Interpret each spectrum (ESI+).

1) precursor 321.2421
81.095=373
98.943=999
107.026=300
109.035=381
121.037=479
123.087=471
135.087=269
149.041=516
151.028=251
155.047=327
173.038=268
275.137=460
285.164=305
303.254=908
Best ion formula, uncertain: C20H33O3+. A better scan would help confirm this. Retention time: 13.4 min.

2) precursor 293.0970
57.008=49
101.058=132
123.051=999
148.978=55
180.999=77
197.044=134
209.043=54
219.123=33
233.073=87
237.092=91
Ion formula C19H14FO2+; adduct and structure open. A better scan would help confirm this. Some main peaks are unassigned, so the spectrum may be mixed. Retention time: 13.4 min.

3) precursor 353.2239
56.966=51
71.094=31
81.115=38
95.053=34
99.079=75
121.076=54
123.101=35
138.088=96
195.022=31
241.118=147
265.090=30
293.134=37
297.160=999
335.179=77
Precursor loses C4H8 to 297.160. Retention time: 13.4 min.

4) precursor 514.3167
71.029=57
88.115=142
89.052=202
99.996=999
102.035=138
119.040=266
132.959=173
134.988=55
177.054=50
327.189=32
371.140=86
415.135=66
Best ion formula, uncertain: C30H44NO6+. A better scan would help confirm this. Some main peaks are unassigned, so the spectrum may be mixed. Retention time: 13.5 min.

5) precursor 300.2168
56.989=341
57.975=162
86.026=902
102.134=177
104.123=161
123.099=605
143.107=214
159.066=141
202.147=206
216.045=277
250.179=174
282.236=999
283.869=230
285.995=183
Best ion formula, uncertain: C16H30NO4+. Some main peaks are unassigned, so the spectrum may be mixed. Retention time: 13.5 min.

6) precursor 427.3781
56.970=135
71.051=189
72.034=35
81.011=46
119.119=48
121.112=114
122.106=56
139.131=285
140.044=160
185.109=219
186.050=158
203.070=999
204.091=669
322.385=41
Best ion formula, uncertain: C26H51O4+. Some main peaks are unassigned, so the spectrum may be mixed. Retention time: 13.5 min.

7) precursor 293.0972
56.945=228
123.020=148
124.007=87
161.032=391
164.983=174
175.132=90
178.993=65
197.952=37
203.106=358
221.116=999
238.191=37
Ion formula C19H14FO2+; adduct and structure open. A better scan would help confirm this. Some main peaks are unassigned, so the spectrum may be mixed. Retention time: 13.5 min.

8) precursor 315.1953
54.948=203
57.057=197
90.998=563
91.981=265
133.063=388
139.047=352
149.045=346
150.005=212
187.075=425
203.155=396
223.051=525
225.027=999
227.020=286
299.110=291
Best ion formula, uncertain: C20H27O3+. Some main peaks are unassigned, so the spectrum may be mixed. Retention time: 13.5 min.

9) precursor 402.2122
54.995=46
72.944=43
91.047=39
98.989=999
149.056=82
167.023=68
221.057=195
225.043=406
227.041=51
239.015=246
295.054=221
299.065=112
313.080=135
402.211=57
Likely siloxane background ion. A better scan would help confirm this. Confidence 0.93. Retention time: 13.5 min.

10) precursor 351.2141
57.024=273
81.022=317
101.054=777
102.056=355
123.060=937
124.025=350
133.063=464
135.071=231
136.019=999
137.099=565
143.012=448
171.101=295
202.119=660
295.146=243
Unassigned. Retention time: 13.4 min.

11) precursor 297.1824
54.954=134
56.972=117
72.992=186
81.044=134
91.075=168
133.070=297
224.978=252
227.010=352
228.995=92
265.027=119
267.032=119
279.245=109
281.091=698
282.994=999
Unknown. Retention time: 13.4 min.

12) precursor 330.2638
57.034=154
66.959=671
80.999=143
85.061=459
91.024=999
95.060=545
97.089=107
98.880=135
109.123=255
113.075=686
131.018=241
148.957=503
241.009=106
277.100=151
Best ion formula, uncertain: C18H36NO4+. Some main peaks are unassigned, so the spectrum may be mixed. Retention time: 13.5 min.

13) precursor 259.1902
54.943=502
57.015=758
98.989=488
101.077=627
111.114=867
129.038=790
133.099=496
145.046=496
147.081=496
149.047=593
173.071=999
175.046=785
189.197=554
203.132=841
Best ion formula, uncertain: C14H27O4+. Some main peaks are unassigned, so the spectrum may be mixed. Retention time: 13.4 min.

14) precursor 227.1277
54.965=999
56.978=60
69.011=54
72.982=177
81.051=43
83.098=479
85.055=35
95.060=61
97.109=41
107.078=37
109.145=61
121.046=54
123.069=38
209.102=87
Ion formula C12H19O4+; adduct and structure open. A better scan would help confirm this. Some main peaks are unassigned, so the spectrum may be mixed. Retention time: 13.5 min.

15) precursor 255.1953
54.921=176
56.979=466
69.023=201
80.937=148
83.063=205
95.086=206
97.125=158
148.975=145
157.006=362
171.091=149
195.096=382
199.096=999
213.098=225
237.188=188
Best ion formula, uncertain: C15H27O3+. Some main peaks are unassigned, so the spectrum may be mixed. Retention time: 13.4 min.

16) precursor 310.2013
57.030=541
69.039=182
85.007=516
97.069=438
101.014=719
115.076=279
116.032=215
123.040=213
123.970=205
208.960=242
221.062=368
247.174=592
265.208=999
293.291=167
Best ion formula, uncertain: C17H28NO4+. Some main peaks are unassigned, so the spectrum may be mixed. Retention time: 13.5 min.

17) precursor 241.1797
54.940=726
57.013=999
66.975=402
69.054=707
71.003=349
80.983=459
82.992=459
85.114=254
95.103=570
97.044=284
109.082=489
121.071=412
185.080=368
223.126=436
Not annotated. Retention time: 13.5 min.

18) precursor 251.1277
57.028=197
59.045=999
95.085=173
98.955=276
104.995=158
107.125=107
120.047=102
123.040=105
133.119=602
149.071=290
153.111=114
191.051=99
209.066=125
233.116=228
Best ion formula, uncertain: C14H19O4+. Some main peaks are unassigned, so the spectrum may be mixed. Retention time: 13.5 min.

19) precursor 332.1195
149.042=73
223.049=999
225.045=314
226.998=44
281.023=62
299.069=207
Likely siloxane background ion. A better scan would help confirm this. Confidence 0.93. Retention time: 13.4 min.

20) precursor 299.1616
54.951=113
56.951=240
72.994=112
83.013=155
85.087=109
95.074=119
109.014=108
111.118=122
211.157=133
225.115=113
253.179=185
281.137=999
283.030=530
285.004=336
Best ion formula, uncertain: C17H24NaO3+. This ion alone may not settle the call. Retention time: 13.4 min.

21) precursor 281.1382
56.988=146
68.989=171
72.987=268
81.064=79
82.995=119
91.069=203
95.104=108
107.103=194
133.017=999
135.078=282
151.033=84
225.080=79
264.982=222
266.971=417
Ion formula C15H21O5+; adduct and structure open. A better scan would help confirm this. Some main peaks are unassigned, so the spectrum may be mixed. Retention time: 13.5 min.

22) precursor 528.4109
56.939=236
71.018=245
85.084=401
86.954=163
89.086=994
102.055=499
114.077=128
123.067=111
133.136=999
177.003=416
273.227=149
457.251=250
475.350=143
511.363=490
No confident match or formula. Retention time: 13.5 min.

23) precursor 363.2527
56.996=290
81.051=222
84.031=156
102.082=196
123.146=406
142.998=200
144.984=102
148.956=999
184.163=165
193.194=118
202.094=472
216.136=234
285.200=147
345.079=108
Best ion formula, uncertain: C22H35O4+. Some main peaks are unassigned, so the spectrum may be mixed. Retention time: 13.4 min.

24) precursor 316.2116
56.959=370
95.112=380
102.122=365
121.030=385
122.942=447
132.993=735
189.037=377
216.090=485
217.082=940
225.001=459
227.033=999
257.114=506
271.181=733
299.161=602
Best ion formula, uncertain: C16H30NO5+. A better scan would help confirm this. Some main peaks are unassigned, so the spectrum may be mixed. Retention time: 13.4 min.

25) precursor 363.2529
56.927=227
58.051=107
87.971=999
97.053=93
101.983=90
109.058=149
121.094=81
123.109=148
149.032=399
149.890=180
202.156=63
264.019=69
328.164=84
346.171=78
Best ion formula, uncertain: C22H35O4+. A better scan would help confirm this. Some main peaks are unassigned, so the spectrum may be mixed. Retention time: 13.5 min.

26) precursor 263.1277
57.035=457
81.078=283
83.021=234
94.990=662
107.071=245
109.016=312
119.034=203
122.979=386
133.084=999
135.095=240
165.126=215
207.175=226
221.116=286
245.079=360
Best ion formula, uncertain: C15H19O4+. Some main peaks are unassigned, so the spectrum may be mixed. Retention time: 13.5 min.

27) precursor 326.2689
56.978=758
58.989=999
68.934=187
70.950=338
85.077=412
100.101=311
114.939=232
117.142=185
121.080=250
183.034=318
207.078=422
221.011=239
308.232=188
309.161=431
Best ion formula, uncertain: C19H36NO3+. Some main peaks are unassigned, so the spectrum may be mixed. Retention time: 13.4 min.

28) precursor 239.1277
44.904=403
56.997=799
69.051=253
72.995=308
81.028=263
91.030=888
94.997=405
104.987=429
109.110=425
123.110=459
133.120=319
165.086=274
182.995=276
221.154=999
Best ion formula, uncertain: C13H19O4+. This ion alone may not settle the call. Some main peaks are unassigned, so the spectrum may be mixed. Retention time: 13.5 min.

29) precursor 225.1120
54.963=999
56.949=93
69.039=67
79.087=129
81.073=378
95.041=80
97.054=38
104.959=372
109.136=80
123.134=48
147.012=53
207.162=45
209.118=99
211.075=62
Ion formula C12H17O4+; adduct and structure open. A better scan would help confirm this. Retention time: 13.5 min.

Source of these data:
Organism: Homo sapiens
MS platform: Orbitrap Eclipse
Method: MS/MS in quadrupole linear ion trap
Material: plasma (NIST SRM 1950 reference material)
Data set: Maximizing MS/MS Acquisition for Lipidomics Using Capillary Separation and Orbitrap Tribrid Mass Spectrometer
